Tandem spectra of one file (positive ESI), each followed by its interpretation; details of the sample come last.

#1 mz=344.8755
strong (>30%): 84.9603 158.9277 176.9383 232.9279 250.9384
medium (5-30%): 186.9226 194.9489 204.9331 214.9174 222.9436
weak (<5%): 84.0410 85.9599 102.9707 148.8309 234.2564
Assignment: Reads as inorganic or metal-containing ion. Retention 0.2 min.

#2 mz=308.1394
strong (>30%): 201.0896 [C11H11N3O+•] 308.1391 [C18H18N3O2+ (precursor)]
medium (5-30%): 121.0649 [C8H9O+] 188.0818 [C10H10N3O+] 202.0974 [C11H12N3O+]
weak (<5%): 93.0702 107.0495 [C7H7O+] 172.0871 [C10H10N3+] 173.0708 [C10H9N2O+] 200.0827 214.0971 279.1133 [C17H15N2O2+ (loss of CH3N)] 291.1128
Assignment: [M+H]+ of C18H17N3O2; best candidate, uncertain: Makaluvamine D, O=C1C(NCCc2ccc(O)cc2)=CC2=NCCc3c[nH]c1c32. Retention 0.4 min.
Candidates for C18H17N3O2 [M+H]+, with the chance of each: Makaluvamine D, O=C1C(NCCc2ccc(O)cc2)=CC2=NCCc3c[nH]c1c32: 63%; other: 37%

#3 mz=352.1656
strong (>30%): 352.1654 [C20H22N3O3+ (precursor)]
medium (5-30%): 79.0219 121.0651 [C8H9O+] 214.0977 [C12H12N3O+] 227.1053 [C13H13N3O+•] 228.1131 [C13H14N3O+] 245.1157 [C13H15N3O2+•] 246.9386 273.9260 291.9366 323.9450 334.1544 [C20H20N3O2+ (loss of H2O)]
weak (<5%): 61.0114 93.0703 [C7H9+] 168.9252 186.9356 196.9201 197.9100 199.0884 [C12H11N2O+] 199.1104 200.0944 [C12H12N2O+•] 203.9396 212.8972 215.9216 217.0972 [C12H13N2O2+] 226.0972 [C13H12N3O+] 228.9290 230.1297 [C13H16N3O+] 230.9075 232.1084 [C12H14N3O2+] 240.8941 243.9152 245.9311 246.1230 [C13H16N3O2+] 258.9036 263.9426
Assignment: Ion formula probably C20H22N3O3+. Retention 0.4 min.

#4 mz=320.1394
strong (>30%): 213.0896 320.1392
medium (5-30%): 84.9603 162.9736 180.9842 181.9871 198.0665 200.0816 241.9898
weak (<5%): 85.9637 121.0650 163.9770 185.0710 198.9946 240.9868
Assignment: Formula candidates: C19H18N3O2+ (47% of fragment height). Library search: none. Retention 0.5 min.

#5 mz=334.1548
strong (>30%): 227.1050 [C13H13N3O+•] 334.1546 [C20H20N3O2+ (precursor)]
medium (5-30%): 84.9602 212.0817 [C12H10N3O+] 214.0971 [C12H12N3O+] 232.9281 250.9384
weak (<5%): 121.0650 [C8H9O+] 158.9276 176.9379 186.9226 199.0864 204.9332 214.9174 298.9467 305.1289
Assignment: Ion formula probably C20H20N3O2+. Another ion of the same compound would help confirm this. Retention 0.6 min.

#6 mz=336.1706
strong (>30%): 229.1208 [C13H15N3O+•] 336.1703 [C20H22N3O2+ (precursor)]
medium (5-30%): 201.1021 [C12H13N2O+] 216.1131 [C12H14N3O+]
weak (<5%): 121.0651 [C8H9O+] 214.0967 228.1140 230.1283 307.1442
Assignment: [M+H]+ of C20H21N3O2; a weak lead is Makaluvamine P, CN1CCc2cn(C)c3c2C1=CC(=NCCc1ccc(O)cc1)C3=O or something close to it. Retention 0.7 min.
Candidates for C20H21N3O2 [M+H]+, with the chance of each: Makaluvamine P, CN1CCc2cn(C)c3c2C1=CC(=NCCc1ccc(O)cc1)C3=O: 38%; other: 62%

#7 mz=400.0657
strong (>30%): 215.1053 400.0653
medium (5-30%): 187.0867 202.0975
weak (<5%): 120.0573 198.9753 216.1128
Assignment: Formula candidates: C19H19BrN3O2+ (87% of fragment height). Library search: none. Retention 0.8 min.

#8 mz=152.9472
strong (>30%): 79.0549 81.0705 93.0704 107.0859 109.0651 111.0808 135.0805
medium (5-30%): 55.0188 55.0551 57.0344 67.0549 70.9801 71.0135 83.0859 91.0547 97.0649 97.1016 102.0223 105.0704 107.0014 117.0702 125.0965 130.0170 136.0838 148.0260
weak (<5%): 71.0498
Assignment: No confident formula. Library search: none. Retention 4.6 min.

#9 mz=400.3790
strong (>30%): 311.2946 [C20H39O2+ (loss of C4H11NO)] 400.3781 [C24H50NO3+ (precursor)]
medium (5-30%): 57.0708 [C4H9+] 85.1016 [C6H13+]
weak (<5%): 71.0865 [C5H11+] 83.0862 95.0866 [C7H11+] 174.1761 328.7623
Assignment: Likely formula C24H50NO3 ([M]+, ion C24H50NO3+). Retention 5.0 min.
Candidates for C24H50NO3 [M]+, with the chance of each: 2-hydroxyethyl-dimethyl-(2-octadecanoyloxyethyl)azanium, CCCCCCCCCCCCCCCCCC(=O)OCC[N+](C)(C)CCO: 49%; other: 51%

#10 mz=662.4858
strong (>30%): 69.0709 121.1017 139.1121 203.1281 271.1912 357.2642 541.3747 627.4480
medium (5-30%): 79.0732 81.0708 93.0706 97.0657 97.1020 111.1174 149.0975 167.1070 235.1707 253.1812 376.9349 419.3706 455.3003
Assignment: Losses from the precursor: H2O + NH3 to 627.4480. No confident formula. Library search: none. Retention 5.2 min.

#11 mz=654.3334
strong (>30%): 337.0245 [C11H15O8P2+] 581.2419 [C29H43O8P2+ (loss of C4H11N)] 637.3065 [C33H51O8P2+ (loss of NH3)]
medium (5-30%): 57.0709 [C4H9+] 65.9084 83.0501 [C5H7O+] 147.1173 [C11H15+] 192.8864 259.0219 303.0637 393.0857 [C15H23O8P2+] 469.1181 [C21H27O8P2+] 525.1808 [C25H35O8P2+]
Assignment: Likely formula C33H50O8P2 ([M+NH4]+, ion C33H54NO8P2+). Retention 5.6 min.
Candidates for C33H50O8P2 [M+NH4]+, with the chance of each: CC(C)(C)c1ccc(OP2(=O)OCC3(CO2)COP(=O)(Oc2ccc(C(C)(C)C)cc2C(C)(C)C)OC3)c(C(C)(C)C)c1: 51%; other: 49%

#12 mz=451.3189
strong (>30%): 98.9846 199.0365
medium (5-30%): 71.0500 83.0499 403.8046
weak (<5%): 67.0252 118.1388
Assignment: Formula candidates: C23H48O6P+ (78% of fragment height). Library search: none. Retention 6.1 min.

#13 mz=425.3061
strong (>30%): 57.0709 [C4H9+]
medium (5-30%): 50.9874 53.0075 53.9694 65.8971 66.9835 90.9775 119.0121 140.1828 211.1122 [C15H15O+] 267.1758 [C19H23O+] 288.9249 323.2379 [C23H31O+] 425.3019 [C28H41O3+ (precursor)]
Assignment: Ion formula probably C28H41O3+. Retention 6.3 min.

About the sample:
Instrument: LTQ Orbitrap
Preparation in this study: Pure compounds in plates analysed by LC-MS/MS on an LTQ Orbitrap.
Run type: standard
Material: pure plant-derived natural compounds
Method: LTQ Orbitrap, LC-MS/MS
Title: MSMS-Chooser-[PF076-STDS-01]
